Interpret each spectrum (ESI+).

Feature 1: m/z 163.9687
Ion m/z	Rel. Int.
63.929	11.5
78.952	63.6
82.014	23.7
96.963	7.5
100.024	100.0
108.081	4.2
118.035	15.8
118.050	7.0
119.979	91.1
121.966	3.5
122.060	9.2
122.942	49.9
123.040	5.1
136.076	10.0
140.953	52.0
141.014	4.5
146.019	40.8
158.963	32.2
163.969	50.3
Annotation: Likely inorganic or metal-containing ion. Confidence 0.80. tR 38 s.

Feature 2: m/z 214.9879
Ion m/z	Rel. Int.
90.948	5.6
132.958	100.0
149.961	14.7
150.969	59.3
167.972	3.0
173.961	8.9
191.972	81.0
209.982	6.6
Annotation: Likely inorganic or metal-containing ion. Confidence 0.80. tR 37 s.

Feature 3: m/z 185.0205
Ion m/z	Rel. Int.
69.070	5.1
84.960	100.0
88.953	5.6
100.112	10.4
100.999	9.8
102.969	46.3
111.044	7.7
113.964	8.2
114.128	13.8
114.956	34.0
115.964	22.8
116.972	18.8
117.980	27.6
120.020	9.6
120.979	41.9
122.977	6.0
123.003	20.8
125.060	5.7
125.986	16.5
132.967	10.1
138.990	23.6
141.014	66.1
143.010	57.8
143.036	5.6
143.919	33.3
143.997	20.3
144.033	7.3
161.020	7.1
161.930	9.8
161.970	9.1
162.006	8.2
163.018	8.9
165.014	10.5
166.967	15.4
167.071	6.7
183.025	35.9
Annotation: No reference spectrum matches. Formula: undetermined. Mass differences fit HF to 165.014, C2H2O to 143.010. tR 38 s.

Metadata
Mass spectrometer: Q Exactive
Run type: blank
Method: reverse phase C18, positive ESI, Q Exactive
Project: Burger ingredients common human diet
Keywords: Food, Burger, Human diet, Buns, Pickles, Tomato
